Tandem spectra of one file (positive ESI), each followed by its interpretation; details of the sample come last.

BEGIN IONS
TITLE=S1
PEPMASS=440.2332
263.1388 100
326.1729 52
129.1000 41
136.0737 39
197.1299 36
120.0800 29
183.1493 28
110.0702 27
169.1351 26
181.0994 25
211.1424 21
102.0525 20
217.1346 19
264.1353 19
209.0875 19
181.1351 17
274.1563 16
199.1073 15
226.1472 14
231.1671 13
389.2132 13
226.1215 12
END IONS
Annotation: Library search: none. No confident formula. Low-mass fragments fit 120.0800 C8H10N+, 102.0525 C4H8NO2+. Often a marker: 120.0800 (phenylalanine immonium); isomers are possible. RT 218 s.

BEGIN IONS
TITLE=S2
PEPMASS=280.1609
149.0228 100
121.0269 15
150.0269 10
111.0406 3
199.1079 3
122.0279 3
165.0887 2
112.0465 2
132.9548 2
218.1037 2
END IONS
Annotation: Tentatively Butyl isobutyl phthalate, CCCCOC(=O)c1ccccc1C(=O)OCC(C)C or a related isomer (C16H22O4, [M+H]+). Likely class: Benzene and substituted derivatives. What was isolated is the M+1 isotope of that ion. (p = 0.51). RT 440 s.

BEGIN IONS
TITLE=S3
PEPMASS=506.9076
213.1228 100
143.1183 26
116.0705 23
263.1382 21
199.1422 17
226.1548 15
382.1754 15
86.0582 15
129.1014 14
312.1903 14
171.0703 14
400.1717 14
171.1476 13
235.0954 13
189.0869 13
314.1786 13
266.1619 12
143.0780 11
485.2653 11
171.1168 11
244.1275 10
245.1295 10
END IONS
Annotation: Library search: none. No confident formula. Low-mass fragments fit 116.0705 C5H10NO2+, 86.0582 C4H8NO+. RT 180 s.

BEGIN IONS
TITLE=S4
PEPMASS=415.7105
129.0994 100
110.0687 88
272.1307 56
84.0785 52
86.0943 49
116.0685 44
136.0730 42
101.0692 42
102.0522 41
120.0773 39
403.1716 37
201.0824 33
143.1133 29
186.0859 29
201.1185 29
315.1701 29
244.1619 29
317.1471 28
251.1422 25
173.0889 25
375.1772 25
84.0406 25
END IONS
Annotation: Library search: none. No confident formula. Low-mass fragments fit 116.0685 C5H10NO2+, 101.0692 C4H9N2O+, 86.0943 C5H12N+, 84.0785 C5H10N+. Often a marker: 86.0943 (leucine or isoleucine immonium), 84.0785 (lysine or pipecolate immonium); isomers are possible. RT 186 s.

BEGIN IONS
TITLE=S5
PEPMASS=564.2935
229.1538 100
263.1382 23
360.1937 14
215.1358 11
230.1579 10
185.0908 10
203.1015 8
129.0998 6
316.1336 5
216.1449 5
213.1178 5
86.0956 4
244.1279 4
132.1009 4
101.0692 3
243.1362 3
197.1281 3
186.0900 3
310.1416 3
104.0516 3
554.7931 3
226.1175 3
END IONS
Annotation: C24H44N5O8S+; most likely C24H43N5O8S as [M+H]+. No structure assigned. What was isolated is the M+2 isotope of that ion. (p = 0.70). RT 207 s.

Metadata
Sample origin: Mus musculus
Mass spectrometer: maXis
Preparation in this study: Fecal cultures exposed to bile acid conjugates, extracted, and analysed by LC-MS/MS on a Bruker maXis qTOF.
Sample metadata: method: LC-MS maXis; treatment: Gly-conjugated bile acid; dose: 50 uM; material: fecal culture
Data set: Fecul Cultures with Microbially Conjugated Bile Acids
Tags: Bile acid
